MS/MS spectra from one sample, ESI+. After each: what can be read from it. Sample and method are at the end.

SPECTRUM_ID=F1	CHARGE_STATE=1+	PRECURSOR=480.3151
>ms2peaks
75.0266 ... 82 <C3H7S+>
84.0810 ... 7 <C5H10N+>
92.0529 ... 24 <C3H10NS+>
95.0855 ... 9 <C7H11+>
107.0857 ... 6 <C8H11+>
125.0963 ... 6 <C8H13O+>
159.1173 ... 8 <C12H15+>
317.1779 ... 34 <C16H29O4S+>
331.0817 ... 65
335.1899 ... 100 <C19H29NO2S+•>
353.2012 ... 18 <C19H31NO3S+•>
353.2459 ... 7 <C24H33O2+>
462.3065 ... 8 <C27H44NO3S+>
480.3127 ... 20 <C27H46NO4S+ precursor>
Annotation: C27H46NO4S+; most likely C27H45NO4S as [M+H]+. No structure assigned. Likely class: Steroids and steroid derivatives. (p = 0.84). Observed at 253 s.
Ranked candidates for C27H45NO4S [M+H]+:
  0.14 CSCCNC(=O)CCC(C)C1CCC2C3C(O)CC4CC(O)CCC4(C)C3CC(=O)C12C (in silico)
  0.03 CSCCNC(=O)CCC(C)C1CCC2C3C(=O)C(O)C4CC(O)CCC4(C)C3CCC12C (in silico)
  0.83 none of these

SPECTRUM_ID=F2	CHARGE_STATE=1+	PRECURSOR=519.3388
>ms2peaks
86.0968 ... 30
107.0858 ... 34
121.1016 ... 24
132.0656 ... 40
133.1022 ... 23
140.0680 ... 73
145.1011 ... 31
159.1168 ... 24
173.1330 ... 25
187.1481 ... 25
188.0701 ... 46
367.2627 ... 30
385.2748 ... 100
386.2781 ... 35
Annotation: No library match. Formula: undetermined. Fragments with one fitting formula: 173.1330 C13H17+, 159.1168 C12H15+, 145.1011 C11H13+, 133.1022 C10H13+, 132.0656 C5H10NO3+, 121.1016 C9H13+, 107.0858 C8H11+, 86.0968 C5H12N+. Possible markers: 86.0968 (leucine or isoleucine immonium). Observed at 233 s.

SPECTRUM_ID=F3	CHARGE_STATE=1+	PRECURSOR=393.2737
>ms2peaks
57.0704 ... 11 <C4H9+>
70.0655 ... 100 <C4H8N+>
87.0919 ... 40 <C4H11N2+>
88.0758 ... 16 <C4H10NO+>
93.0699 ... 10 <C7H9+>
107.0855 ... 9 <C8H11+>
121.1014 ... 13 <C9H13+>
149.0235 ... 49 <C8H5O3+>
150.0269 ... 27
328.2271 ... 14 <C21H30NO2+>
357.2544 ... 30 <C22H33N2O2+>
375.2646 ... 47 <C22H35N2O3+>
376.2679 ... 11
393.2752 ... 32 <C22H37N2O4+ precursor>
Annotation: C22H37N2O4+; most likely C22H36N2O4 as [M+H]+. No structure assigned. (p = 0.81). Observed at 216 s.

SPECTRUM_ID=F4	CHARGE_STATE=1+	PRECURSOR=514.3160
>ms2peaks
81.0701 ... 7 <C6H9+>
95.0856 ... 10 <C7H11+>
107.0855 ... 5 <C8H11+>
109.1014 ... 6 <C8H13+>
121.1014 ... 5 <C9H13+>
124.0394 ... 100 <C6H6NO2+>
125.0428 ... 5
133.1010 ... 5 <C10H13+>
135.1169 ... 5 <C10H15+>
159.1169 ... 5 <C12H15+>
341.3053 ... 17
342.3097 ... 6
355.2634 ... 7 <C24H35O2+>
514.3143 ... 9 <C30H44NO6+ precursor>
Annotation: [M+H]+ of C30H43NO6; a weak lead is CC(CCC(=O)O)C1CCC2C3C(O)CC4CC(OC(=O)c5ccncc5)CCC4(C)C3CC(O)C12C or something close to it. Likely class: Steroids and steroid derivatives. (p = 0.50). Observed at 297 s.
Ranked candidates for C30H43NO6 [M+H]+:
  0.40 CC(CCC(=O)O)C1CCC2C3C(O)CC4CC(OC(=O)c5ccncc5)CCC4(C)C3CC(O)C12C
  0.06 CC(CCC(=O)O)C1CCC2C3C(O)CC4CC(OC(=O)c5cccnc5)CCC4(C)C3CC(O)C12C (in silico)
  0.54 none of these

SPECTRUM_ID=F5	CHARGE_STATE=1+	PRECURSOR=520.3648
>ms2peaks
81.0703 ... 29 <C6H9+>
95.0859 ... 54 <C7H11+>
109.0651 ... 100 <C7H9O+>
109.1016 ... 31 <C8H13+>
119.0858 ... 31 <C9H11+>
145.1020 ... 26 <C11H13+>
157.1014 ... 26 <C12H13+>
159.1176 ... 33 <C12H15+>
161.1327 ... 36 <C12H17+>
173.1334 ... 33 <C13H17+>
175.1488 ... 48 <C13H19+>
207.1753 ... 27 <C14H23O+>
305.2474 ... 39 <C20H33O2+>
467.3150 ... 38 <C30H43O4+>
Annotation: Best ion formula, uncertain: C30H50NO6+. Another ion of the same compound would help confirm this. (p = 0.62). Observed at 242 s.

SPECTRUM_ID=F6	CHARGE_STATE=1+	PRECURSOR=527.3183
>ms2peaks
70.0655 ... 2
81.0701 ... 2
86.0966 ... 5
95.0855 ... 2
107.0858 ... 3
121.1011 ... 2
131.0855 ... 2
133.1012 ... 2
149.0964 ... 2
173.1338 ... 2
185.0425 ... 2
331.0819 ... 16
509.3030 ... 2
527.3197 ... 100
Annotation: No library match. Formula: undetermined. Fragments with one fitting formula: 173.1338 C13H17+, 133.1012 C10H13+, 131.0855 C10H11+, 121.1011 C9H13+, 107.0858 C8H11+, 95.0855 C7H11+, 86.0966 C5H12N+, 81.0701 C6H9+, 70.0655 C4H8N+. Possible markers: 86.0966 (leucine or isoleucine immonium). Observed at 235 s.

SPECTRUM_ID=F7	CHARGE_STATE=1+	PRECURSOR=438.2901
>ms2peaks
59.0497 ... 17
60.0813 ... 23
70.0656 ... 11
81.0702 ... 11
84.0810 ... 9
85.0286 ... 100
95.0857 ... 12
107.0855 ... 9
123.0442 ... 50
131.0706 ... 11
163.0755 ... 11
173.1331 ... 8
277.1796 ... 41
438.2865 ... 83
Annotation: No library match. Formula: undetermined. Fragments with one fitting formula: 173.1331 C13H17+, 107.0855 C8H11+, 95.0857 C7H11+, 85.0286 C4H5O2+, 84.0810 C5H10N+, 81.0702 C6H9+, 70.0656 C4H8N+, 60.0813 C3H10N+, 59.0497 C3H7O+. Possible markers: 85.0286 (the acylcarnitine marker). Observed at 224 s.

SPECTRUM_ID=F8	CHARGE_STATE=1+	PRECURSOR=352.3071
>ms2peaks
57.0705 ... 15 <C4H9+>
71.0859 ... 22 <C5H11+>
81.0702 ... 7 <C6H9+>
83.0858 ... 6 <C6H11+>
85.1014 ... 21 <C6H13+>
89.0598 ... 49
95.0858 ... 9 <C7H11+>
123.0442 ... 100
124.0477 ... 11
133.0859 ... 21
195.1228 ... 25 <C8H19O5+>
333.2424 ... 35
334.2458 ... 12
335.2801 ... 23 <C18H39O5+>
Annotation: C18H42NO5+; most likely C18H38O5 as [M+NH4]+. No structure assigned. Likely class: Organooxygen compounds. (p = 0.97). Observed at 308 s.
Ranked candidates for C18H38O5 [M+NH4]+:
  0.49 2-[2-[2-(2-decoxyethoxy)ethoxy]ethoxy]ethanol, CCCCCCCCCCOCCOCCOCCOCCO
  0.06 2-[2-[2-[2-(8-methylnonoxy)ethoxy]ethoxy]ethoxy]ethanol, CC(C)CCCCCCCOCCOCCOCCOCCO
  0.05 2-[2-[2-[2-(3-methylnonoxy)ethoxy]ethoxy]ethoxy]ethanol, CCCCCCC(C)CCOCCOCCOCCOCCO
  0.03 2-[2-[2-[2-(7-methylnonoxy)ethoxy]ethoxy]ethoxy]ethanol, CCC(C)CCCCCCOCCOCCOCCOCCO
  0.37 none of these

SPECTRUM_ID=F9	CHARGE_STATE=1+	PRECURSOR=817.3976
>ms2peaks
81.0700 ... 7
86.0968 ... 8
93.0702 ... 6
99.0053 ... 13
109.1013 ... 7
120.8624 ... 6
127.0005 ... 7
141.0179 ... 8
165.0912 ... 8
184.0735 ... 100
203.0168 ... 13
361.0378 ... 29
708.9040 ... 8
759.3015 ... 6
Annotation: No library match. Formula: undetermined. Fragments with one fitting formula: 109.1013 C8H13+, 93.0702 C7H9+, 86.0968 C5H12N+, 81.0700 C6H9+. Observed at 298 s.

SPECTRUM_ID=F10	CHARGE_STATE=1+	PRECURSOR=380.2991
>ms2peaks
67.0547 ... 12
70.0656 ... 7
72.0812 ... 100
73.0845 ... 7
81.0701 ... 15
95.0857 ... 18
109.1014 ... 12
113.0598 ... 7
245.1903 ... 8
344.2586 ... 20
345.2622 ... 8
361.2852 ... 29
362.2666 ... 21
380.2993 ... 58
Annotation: Best ion formula, uncertain: C22H39N2O3+. The selected precursor is its M+1 isotope peak. (p = 0.72). Observed at 232 s.

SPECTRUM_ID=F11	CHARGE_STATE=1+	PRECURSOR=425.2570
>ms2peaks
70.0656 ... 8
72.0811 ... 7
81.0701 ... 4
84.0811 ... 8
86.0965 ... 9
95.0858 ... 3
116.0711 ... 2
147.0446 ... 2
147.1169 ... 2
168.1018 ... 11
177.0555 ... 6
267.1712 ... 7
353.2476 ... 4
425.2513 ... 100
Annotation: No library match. Formula: undetermined. Fragments with one fitting formula: 147.1169 C11H15+, 116.0711 C5H10NO2+, 95.0858 C7H11+, 86.0965 C5H12N+, 84.0811 C5H10N+, 81.0701 C6H9+, 72.0811 C4H10N+, 70.0656 C4H8N+. Possible markers: 86.0965 (leucine or isoleucine immonium), 84.0811 (lysine or pipecolate immonium), 70.0656 (proline immonium). Observed at 213 s.

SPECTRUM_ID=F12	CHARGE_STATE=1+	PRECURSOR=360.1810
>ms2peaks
105.0337 ... 15 <C7H5O+>
149.0599 ... 100 <C9H9O2+>
150.0632 ... 14
Annotation: Best ion formula, uncertain: C20H26NO5+. (p = 0.53). Observed at 300 s.

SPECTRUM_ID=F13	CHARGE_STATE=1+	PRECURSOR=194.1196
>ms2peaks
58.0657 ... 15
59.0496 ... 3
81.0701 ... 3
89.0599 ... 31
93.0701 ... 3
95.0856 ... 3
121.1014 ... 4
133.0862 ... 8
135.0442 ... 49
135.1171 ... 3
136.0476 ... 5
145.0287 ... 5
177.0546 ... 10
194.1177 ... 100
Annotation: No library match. Formula: undetermined. Fragments with one fitting formula: 135.1171 C10H15+, 121.1014 C9H13+, 95.0856 C7H11+, 93.0701 C7H9+, 89.0599 C4H9O2+, 81.0701 C6H9+, 59.0496 C3H7O+, 58.0657 C3H8N+. Possible markers: 89.0599 (polyethylene glycol unit). Observed at 239 s.

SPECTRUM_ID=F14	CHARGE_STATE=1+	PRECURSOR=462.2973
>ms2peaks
81.0701 ... 46 <C6H9+>
93.0701 ... 38 <C7H9+>
95.0857 ... 72 <C7H11+>
109.1014 ... 57 <C8H13+>
119.0857 ... 40 <C9H11+>
121.1014 ... 48 <C9H13+>
147.1170 ... 35 <C11H15+>
149.0964 ... 51 <C10H13O+>
151.0757 ... 100 <C9H11O2+>
159.1172 ... 35 <C12H15+>
161.1331 ... 39 <C12H17+>
177.1642 ... 57 <C13H21+>
189.1641 ... 36 <C14H21+>
191.1069 ... 35 <C12H15O2+>
Annotation: Likely the lipid LPE O-18:3 (C23H44NO6P, [M+H]+). This scan alone may not settle the call. (p = 0.78). Observed at 308 s.

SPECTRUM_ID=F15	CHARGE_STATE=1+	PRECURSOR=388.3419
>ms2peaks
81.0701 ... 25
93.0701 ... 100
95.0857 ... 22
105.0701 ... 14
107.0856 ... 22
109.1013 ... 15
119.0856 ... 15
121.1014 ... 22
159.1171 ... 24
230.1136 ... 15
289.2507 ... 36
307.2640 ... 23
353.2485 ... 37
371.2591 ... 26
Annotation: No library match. Formula: undetermined. Fragments with one fitting formula: 159.1171 C12H15+, 121.1014 C9H13+, 119.0856 C9H11+, 109.1013 C8H13+, 107.0856 C8H11+, 105.0701 C8H9+, 95.0857 C7H11+, 93.0701 C7H9+, 81.0701 C6H9+. Observed at 236 s.

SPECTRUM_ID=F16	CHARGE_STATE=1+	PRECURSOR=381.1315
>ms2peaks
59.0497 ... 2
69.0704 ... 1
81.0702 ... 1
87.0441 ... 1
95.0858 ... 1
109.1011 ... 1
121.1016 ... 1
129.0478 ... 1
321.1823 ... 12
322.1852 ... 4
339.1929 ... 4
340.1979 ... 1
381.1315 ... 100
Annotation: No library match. Formula: undetermined. Fragments with one fitting formula: 121.1016 C9H13+, 95.0858 C7H11+, 87.0441 C4H7O2+, 69.0704 C5H9+, 59.0497 C3H7O+. Observed at 301 s.

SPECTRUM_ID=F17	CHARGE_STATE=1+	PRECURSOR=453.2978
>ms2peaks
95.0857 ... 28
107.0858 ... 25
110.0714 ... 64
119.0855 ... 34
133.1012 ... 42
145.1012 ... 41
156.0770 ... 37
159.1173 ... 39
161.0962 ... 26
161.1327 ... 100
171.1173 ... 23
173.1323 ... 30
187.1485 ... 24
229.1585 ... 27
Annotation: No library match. Formula: undetermined. Fragments with one fitting formula: 173.1323 C13H17+, 171.1173 C13H15+, 161.1327 C12H17+, 159.1173 C12H15+, 145.1012 C11H13+, 133.1012 C10H13+, 119.0855 C9H11+, 107.0858 C8H11+, 95.0857 C7H11+. Observed at 217 s.

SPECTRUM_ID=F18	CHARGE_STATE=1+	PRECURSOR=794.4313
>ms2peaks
95.0858 ... 73 <C7H11+>
104.0344 ... 77 <C3H6NO3+>
109.1014 ... 50 <C8H13+>
141.0183 ... 100 <C6H5O4+>
149.1326 ... 47 <C11H17+>
162.0401 ... 70 <C5H8NO5+>
189.1649 ... 42 <C14H21+>
191.1789 ... 57 <C14H23+>
201.1637 ... 75 <C15H21+>
203.1795 ... 58 <C15H23+>
205.1953 ... 60 <C15H25+>
262.0555 ... 73 <C9H12NO8+>
280.0663 ... 66 <C9H14NO9+>
439.3577 ... 80 <C30H47O2+>
Annotation: C41H64NO14+; most likely C41H63NO14 as [M+H]+. No structure assigned. Likely class: Prenol lipids. (p = 0.85). Observed at 278 s.

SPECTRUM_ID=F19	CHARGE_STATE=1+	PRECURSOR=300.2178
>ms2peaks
67.0546 ... 27 <C5H7+>
79.0545 ... 23 <C6H7+>
81.0701 ... 37 <C6H9+>
89.0598 ... 69
93.0699 ... 43 <C7H9+>
95.0856 ... 41 <C7H11+>
107.0856 ... 31 <C8H11+>
109.1014 ... 35 <C8H13+>
121.1012 ... 42 <C9H13+>
133.0861 ... 53
133.1009 ... 19 <C10H13+>
145.1013 ... 23 <C11H13+>
163.1484 ... 100 <C12H19+>
283.1729 ... 67
Annotation: C16H30NO4+; most likely C16H26O4 as [M+NH4]+. No structure assigned. This scan alone may not settle the call. (p = 0.89). Observed at 252 s.

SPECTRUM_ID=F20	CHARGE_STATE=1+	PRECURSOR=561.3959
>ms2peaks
81.0701 ... 14 <C6H9+>
95.0856 ... 11 <C7H11+>
109.1016 ... 8 <C8H13+>
123.1170 ... 8 <C9H15+>
147.1170 ... 29 <C11H15+>
165.1276 ... 14 <C11H17O+>
175.1120 ... 8 <C12H15O+>
193.1221 ... 9 <C12H17O2+>
211.1333 ... 8 <C12H19O3+>
229.1438 ... 100 <C12H21O4+>
230.1471 ... 10
261.2221 ... 8 <C18H29O+>
279.2317 ... 36 <C18H31O2+>
297.2421 ... 11 <C18H33O3+>
Annotation: C30H57O9+; most likely C30H56O9 as [M+H]+. No structure assigned. This scan alone may not settle the call. (p = 0.76). Observed at 287 s.

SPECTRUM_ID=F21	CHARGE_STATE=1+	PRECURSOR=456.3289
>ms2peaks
60.0813 ... 30
81.0702 ... 32 <C6H9+>
85.0286 ... 98 <C4H5O2+>
95.0856 ... 58 <C7H11+>
107.0856 ... 38 <C8H11+>
109.1014 ... 32 <C8H13+>
119.0857 ... 31 <C9H11+>
121.1013 ... 55 <C9H13+>
133.1013 ... 30 <C10H13+>
135.1169 ... 43 <C10H15+>
140.0684 ... 33
147.1171 ... 31 <C11H15+>
159.1171 ... 38 <C12H15+>
456.3318 ... 100 <C25H46NO6+ precursor>
Annotation: Best ion formula, uncertain: C25H46NO6+. This scan alone may not settle the call. (p = 0.67). Observed at 271 s.

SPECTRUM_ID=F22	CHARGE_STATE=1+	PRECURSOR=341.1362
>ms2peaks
69.0703 ... 10 <C5H9+>
81.0701 ... 20 <C6H9+>
91.0544 ... 20 <C7H7+>
93.0700 ... 10 <C7H9+>
95.0858 ... 18 <C7H11+>
109.0649 ... 13 <C7H9O+>
109.1014 ... 15 <C8H13+>
121.1012 ... 10 <C9H13+>
123.1170 ... 10 <C9H15+>
137.0596 ... 13 <C8H9O2+>
265.0853 ... 32
309.1118 ... 100 <C17H18NaO4+>
310.1153 ... 23
341.1392 ... 26 <C18H22NaO5+ precursor>
Annotation: Best ion formula, uncertain: C18H22NaO5+. (p = 0.55). Observed at 214 s.

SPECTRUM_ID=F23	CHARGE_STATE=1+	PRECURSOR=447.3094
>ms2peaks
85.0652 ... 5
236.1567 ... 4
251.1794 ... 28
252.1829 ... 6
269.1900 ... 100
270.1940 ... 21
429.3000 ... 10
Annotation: Ion formula C25H44NaO5+; adduct and structure open. Another ion of the same compound would help confirm this. Observed at 274 s.

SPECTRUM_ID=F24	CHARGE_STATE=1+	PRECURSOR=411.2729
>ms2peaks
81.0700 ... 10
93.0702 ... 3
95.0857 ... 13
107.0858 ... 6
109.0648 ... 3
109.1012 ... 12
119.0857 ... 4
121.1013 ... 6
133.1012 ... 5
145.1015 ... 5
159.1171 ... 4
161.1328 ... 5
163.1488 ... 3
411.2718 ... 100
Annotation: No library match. Candidate ion formulas, none certain: C23H39O6+ 0.31. Fragments with one fitting formula: 163.1488 C12H19+, 161.1328 C12H17+, 159.1171 C12H15+, 145.1015 C11H13+, 133.1012 C10H13+, 121.1013 C9H13+, 119.0857 C9H11+, 109.1012 C8H13+, 107.0858 C8H11+, 95.0857 C7H11+, 93.0702 C7H9+, 81.0700 C6H9+. Observed at 262 s.

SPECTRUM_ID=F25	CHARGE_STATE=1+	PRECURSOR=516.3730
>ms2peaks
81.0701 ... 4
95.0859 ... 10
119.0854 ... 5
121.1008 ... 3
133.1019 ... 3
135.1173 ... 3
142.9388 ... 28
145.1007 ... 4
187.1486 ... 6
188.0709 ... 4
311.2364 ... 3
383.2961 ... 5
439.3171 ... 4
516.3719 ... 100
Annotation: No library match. Formula: undetermined. Fragments with one fitting formula: 145.1007 C11H13+, 135.1173 C10H15+, 133.1019 C10H13+, 121.1008 C9H13+, 119.0854 C9H11+, 95.0859 C7H11+, 81.0701 C6H9+. Observed at 254 s.

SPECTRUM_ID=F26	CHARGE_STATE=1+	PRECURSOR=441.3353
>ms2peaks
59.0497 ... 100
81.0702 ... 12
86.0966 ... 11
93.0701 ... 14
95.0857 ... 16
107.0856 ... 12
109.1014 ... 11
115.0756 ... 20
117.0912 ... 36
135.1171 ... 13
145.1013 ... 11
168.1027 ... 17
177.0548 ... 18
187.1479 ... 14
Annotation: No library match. Formula: undetermined. Fragments with one fitting formula: 145.1013 C11H13+, 135.1171 C10H15+, 109.1014 C8H13+, 107.0856 C8H11+, 95.0857 C7H11+, 93.0701 C7H9+, 86.0966 C5H12N+, 81.0702 C6H9+, 59.0497 C3H7O+. Observed at 224 s.

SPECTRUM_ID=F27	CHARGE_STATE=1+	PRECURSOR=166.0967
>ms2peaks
83.0606 ... 7 <C4H7N2+>
84.9599 ... 29
102.9704 ... 5
120.0809 ... 20
124.0871 ... 100 <C6H10N3+>
125.0711 ... 9 <C6H9N2O+>
125.0823 ... 8
125.0906 ... 7
148.0869 ... 8 <C8H10N3+>
166.0977 ... 38 <C8H12N3O+ precursor>
Annotation: C8H12N3O+; most likely C8H11N3O as [M+H]+. No structure assigned. (p = 0.75). Observed at 310 s.

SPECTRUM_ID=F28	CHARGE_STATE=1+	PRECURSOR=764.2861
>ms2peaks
70.0655 ... 15
72.0812 ... 6
86.0967 ... 14
137.0598 ... 80 <C8H9O2+>
175.0756 ... 54 <C11H11O2+>
176.0794 ... 6
187.0751 ... 18 <C12H11O2+>
189.0909 ... 6 <C12H13O2+>
215.0700 ... 6 <C13H11O3+>
233.0813 ... 100 <C13H13O4+>
234.0846 ... 14
Annotation: [M+NH4]+ of C40H42O14; a weak lead is Bis-5,5-nortrachelogenin, COc1cc(CC2(O)C(=O)OCC2Cc2cc(OC)c(O)c(-c3cc(CC4COC(=O)C4(O)Cc4ccc(O)c(OC)c4)cc(OC)c3O)c2)ccc1O or something close to it. Likely class: Furanoid lignans. (p = 0.52). Observed at 212 s.

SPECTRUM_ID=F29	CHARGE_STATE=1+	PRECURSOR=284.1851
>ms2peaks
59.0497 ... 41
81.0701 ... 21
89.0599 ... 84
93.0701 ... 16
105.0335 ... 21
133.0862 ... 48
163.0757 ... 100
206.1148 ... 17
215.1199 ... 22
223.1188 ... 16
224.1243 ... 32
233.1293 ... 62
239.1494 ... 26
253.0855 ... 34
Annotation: Best ion formula, uncertain: C15H26NO4+. Observed at 228 s.

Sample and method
Species: Mus musculus
MS platform: Q Exactive
Study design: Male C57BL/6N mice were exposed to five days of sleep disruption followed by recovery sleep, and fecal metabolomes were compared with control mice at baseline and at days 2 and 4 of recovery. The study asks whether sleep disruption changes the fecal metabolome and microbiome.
Strain: C57BL/6N
Material: feces
Method: C18 UHPLC, Q Exactive, positive mode
Study: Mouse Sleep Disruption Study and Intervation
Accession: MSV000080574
